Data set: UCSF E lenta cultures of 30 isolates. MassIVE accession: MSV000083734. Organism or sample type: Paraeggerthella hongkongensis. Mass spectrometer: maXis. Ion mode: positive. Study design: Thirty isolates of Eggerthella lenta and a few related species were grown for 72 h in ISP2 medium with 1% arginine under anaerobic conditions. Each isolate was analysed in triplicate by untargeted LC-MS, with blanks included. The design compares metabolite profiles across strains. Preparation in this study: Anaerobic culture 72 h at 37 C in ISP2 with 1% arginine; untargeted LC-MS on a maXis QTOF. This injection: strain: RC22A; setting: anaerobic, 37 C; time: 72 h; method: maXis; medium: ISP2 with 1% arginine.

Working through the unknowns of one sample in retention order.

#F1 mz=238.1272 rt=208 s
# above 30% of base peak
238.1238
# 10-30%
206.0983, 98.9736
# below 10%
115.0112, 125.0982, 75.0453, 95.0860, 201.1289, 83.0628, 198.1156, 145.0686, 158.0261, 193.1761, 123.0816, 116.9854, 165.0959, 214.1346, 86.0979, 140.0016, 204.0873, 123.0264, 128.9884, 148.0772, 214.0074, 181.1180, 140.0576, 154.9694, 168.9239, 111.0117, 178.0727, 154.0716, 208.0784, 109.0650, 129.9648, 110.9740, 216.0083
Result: Small ions: 123.0816 C8H11O+, 95.0860 C7H11+. No confident formula. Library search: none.

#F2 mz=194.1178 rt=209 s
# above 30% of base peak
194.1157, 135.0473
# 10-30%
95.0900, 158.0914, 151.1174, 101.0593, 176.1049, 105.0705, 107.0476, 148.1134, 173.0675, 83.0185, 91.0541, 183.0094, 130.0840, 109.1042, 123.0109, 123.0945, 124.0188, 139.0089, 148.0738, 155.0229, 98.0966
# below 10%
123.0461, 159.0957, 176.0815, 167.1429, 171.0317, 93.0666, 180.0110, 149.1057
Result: Small ions: 105.0705 C8H9+, 98.0966 C6H12N+, 91.0541 C7H7+. No confident formula. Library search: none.

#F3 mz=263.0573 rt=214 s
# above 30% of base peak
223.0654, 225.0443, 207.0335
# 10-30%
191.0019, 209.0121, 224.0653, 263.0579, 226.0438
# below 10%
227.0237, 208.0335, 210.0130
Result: Likely siloxane background ion. Confidence 0.95.

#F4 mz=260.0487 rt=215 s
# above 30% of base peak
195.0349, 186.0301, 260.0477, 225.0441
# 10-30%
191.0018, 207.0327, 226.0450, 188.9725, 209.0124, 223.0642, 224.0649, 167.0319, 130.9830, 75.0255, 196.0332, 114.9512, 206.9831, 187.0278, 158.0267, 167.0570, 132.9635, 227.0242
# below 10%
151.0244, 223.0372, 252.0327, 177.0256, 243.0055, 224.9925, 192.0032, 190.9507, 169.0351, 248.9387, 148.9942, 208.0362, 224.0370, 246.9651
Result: Likely metal adduct ion. Confidence 0.54.

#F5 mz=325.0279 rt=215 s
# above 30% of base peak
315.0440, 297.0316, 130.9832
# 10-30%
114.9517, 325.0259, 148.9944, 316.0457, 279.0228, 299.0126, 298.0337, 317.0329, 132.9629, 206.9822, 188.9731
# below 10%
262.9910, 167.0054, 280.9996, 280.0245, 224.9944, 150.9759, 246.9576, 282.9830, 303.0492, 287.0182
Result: Probably not a sample metabolite as such: calcium adduct ion, CaC9H17O8S+. Confidence 0.61.

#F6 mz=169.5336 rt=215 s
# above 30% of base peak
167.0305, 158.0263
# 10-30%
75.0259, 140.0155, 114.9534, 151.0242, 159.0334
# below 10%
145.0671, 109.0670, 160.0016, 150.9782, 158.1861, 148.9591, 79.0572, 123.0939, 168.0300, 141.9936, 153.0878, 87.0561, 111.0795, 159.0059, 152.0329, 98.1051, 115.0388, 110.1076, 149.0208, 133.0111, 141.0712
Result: No confident formula. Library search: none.

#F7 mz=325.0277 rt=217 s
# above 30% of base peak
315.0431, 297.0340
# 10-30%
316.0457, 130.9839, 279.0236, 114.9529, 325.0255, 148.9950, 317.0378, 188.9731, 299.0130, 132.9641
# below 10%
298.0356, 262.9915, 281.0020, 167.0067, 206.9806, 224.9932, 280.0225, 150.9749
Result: Probably not a sample metabolite as such: calcium adduct ion, CaC9H17O8S+. Confidence 0.61.

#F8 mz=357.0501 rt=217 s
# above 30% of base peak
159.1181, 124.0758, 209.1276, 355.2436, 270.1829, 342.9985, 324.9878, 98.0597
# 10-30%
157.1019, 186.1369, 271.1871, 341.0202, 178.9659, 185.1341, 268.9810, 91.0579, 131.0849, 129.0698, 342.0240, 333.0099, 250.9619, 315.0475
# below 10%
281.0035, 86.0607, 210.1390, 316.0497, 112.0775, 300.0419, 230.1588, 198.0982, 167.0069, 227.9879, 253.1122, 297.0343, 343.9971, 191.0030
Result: Small ions: 129.0698 C10H9+, 86.0607 C4H8NO+. Ranked ion formulas (unconfirmed): C15H18ClN2O2S2+ (score 0.25, explains 54%). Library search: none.

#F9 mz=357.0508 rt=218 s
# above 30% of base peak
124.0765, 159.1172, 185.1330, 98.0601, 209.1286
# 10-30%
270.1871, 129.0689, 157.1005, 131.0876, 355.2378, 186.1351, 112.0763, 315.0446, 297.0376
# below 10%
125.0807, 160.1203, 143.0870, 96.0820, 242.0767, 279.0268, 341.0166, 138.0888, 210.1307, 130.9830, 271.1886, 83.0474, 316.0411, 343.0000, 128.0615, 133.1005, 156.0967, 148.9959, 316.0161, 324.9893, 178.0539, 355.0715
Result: Small ions: 124.0765 C7H10NO+, 112.0763 C6H10NO+. No confident formula. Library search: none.

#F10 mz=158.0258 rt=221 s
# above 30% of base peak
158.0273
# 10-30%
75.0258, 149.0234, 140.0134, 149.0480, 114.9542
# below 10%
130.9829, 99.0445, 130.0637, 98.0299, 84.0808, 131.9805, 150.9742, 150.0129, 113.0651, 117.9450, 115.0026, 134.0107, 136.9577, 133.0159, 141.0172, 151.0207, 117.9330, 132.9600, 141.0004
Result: Small ions: 99.0445 C5H7O2+. No confident formula. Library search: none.

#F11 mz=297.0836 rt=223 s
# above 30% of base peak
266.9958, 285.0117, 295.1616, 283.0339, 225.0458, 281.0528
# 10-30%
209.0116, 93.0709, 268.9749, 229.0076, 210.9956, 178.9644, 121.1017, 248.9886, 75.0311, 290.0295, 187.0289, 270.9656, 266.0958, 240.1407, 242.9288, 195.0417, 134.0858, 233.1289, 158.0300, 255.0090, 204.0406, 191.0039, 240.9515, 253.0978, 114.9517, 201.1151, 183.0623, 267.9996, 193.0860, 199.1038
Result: Likely siloxane background ion. This scan alone may not settle the call. Confidence 0.93.

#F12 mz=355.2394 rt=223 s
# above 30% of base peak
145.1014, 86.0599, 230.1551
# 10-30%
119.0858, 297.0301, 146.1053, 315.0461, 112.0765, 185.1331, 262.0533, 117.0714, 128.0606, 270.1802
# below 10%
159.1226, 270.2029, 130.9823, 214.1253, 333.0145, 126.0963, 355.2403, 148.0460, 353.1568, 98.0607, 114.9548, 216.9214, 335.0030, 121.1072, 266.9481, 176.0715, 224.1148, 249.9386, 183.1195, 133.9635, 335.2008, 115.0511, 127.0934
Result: Ion formula probably C22H31N2O2+. Confidence 0.80.
Assigned peaks: 355.2403 C22H31N2O2+ precursor; 230.1551 C15H20NO+; 185.1331 C14H17+; 176.0715 C10H10NO2+; 145.1014 C11H13+; 119.0858 C9H11+; 115.0511 C4H7N2O2+; 112.0765 C6H10NO+; 98.0607 C5H8NO+; 86.0599 C4H8NO+

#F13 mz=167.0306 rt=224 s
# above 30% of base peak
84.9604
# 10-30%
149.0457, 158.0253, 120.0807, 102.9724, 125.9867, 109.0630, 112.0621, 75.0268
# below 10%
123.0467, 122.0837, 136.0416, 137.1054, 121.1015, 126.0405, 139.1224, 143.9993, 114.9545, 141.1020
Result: No confident formula. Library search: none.

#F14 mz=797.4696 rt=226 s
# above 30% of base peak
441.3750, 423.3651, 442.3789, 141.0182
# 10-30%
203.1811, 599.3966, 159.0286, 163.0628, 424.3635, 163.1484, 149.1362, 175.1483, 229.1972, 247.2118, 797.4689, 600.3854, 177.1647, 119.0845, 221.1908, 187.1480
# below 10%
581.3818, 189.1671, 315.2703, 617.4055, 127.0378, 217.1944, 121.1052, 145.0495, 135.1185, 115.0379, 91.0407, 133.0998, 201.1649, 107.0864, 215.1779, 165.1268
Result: [M+H]+ of C42H68O14; a weak lead is Soyasaponin III, CC1(C)CC(O)C2(C)CCC3(C)C(=CCC4C5(C)CCC(OC6OC(C(=O)O)C(O)C(O)C6OC6OC(CO)C(O)C(O)C6O)C(C)(CO)C5CCC43C)C2C1 or something close to it. Likely class: Prenol lipids. Confidence 0.65.
Assigned peaks: 797.4689 C42H69O14+ precursor; 617.4055 C36H57O8+; 599.3966 C36H55O7+; 441.3750 C30H49O2+; 423.3651 C30H47O+; 315.2703 C22H35O+; 221.1908 C15H25O+; 217.1944 C16H25+; 203.1811 C15H23+; 201.1649 C15H21+; 187.1480 C14H19+; 177.1647 C13H21+; 175.1483 C13H19+; 165.1268 C11H17O+; 163.1484 C12H19+; 159.0286 C6H7O5+; 145.0495 C6H9O4+; 141.0182 C6H5O4+; 107.0864 C8H11+
Chance of each structure for C42H68O14 [M+H]+: Soyasaponin III, CC1(C)CC(O)C2(C)CCC3(C)C(=CCC4C5(C)CCC(OC6OC(C(=O)O)C(O)C(O)C6OC6OC(CO)C(O)C(O)C6O)C(C)(CO)C5CCC43C)C2C1, p=0.65; CC1(C)CC2C3=CCC4C5(C)CCC(OC6OC(C(=O)O)C(O)C(O)C6OC6OC(CO)C(O)C(O)C6O)C(C)(CO)C5CCC4(C)C3(C)CCC2(C)CC1O, p=0.07; other, p=0.28

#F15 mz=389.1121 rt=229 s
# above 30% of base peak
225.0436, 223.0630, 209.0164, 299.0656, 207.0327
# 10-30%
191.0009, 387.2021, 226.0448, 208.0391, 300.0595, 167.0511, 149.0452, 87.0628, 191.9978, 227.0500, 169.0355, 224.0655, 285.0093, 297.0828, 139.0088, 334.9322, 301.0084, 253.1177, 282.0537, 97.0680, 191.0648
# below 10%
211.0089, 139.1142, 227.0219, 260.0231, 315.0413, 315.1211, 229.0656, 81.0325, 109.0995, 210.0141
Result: Ion formula probably C20H16F3N2O3+. Confidence 0.68.
Assigned peaks: 300.0595 C17H10F2O3+•; 299.0656 C13H10F3N2O3+ (loss of C7H6); 282.0537 C17H7F3N+; 225.0436 C13H7NO3+•

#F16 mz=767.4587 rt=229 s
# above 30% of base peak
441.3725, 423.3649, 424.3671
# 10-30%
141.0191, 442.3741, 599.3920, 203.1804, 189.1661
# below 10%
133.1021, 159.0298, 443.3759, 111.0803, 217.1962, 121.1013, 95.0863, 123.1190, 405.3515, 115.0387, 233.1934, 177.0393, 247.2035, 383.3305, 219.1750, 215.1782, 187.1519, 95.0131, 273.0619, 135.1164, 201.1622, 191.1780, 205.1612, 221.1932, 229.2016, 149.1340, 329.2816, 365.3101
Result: [M+H]+ of C41H66O13; probably Soyasaponin IV, CC1(C)CC(O)C2(C)CCC3(C)C(=CCC4C5(C)CCC(OC6OC(C(=O)O)C(O)C(O)C6OC6OCC(O)C(O)C6O)C(C)(CO)C5CCC43C)C2C1 or a near isomer. Confidence 0.82.
Assigned peaks: 599.3920 C36H55O7+; 441.3725 C30H49O2+; 423.3649 C30H47O+; 405.3515 C30H45+; 383.3305 C27H43O+; 273.0619 C11H13O8+; 219.1750 C15H23O+; 217.1962 C16H25+; 203.1804 C15H23+; 177.0393 C6H9O6+; 159.0298 C6H7O5+; 141.0191 C6H5O4+; 135.1164 C10H15+; 133.1021 C10H13+; 121.1013 C9H13+; 115.0387 C5H7O3+; 111.0803 C7H11O+; 95.0863 C7H11+; 95.0131 C5H3O2+
Chance of each structure for C41H66O13 [M+H]+: Soyasaponin IV, CC1(C)CC(O)C2(C)CCC3(C)C(=CCC4C5(C)CCC(OC6OC(C(=O)O)C(O)C(O)C6OC6OCC(O)C(O)C6O)C(C)(CO)C5CCC43C)C2C1, p=0.30; CC1(C)CC(O)C2(C)CCC3(C)C(=CCC4C5(C)CCC(OC6OC(C(=O)O)C(O)C(O)C6OC6OC(CO)C(O)C6O)C(C)(CO)C5CCC43C)C2C1, p=0.05; other, p=0.65
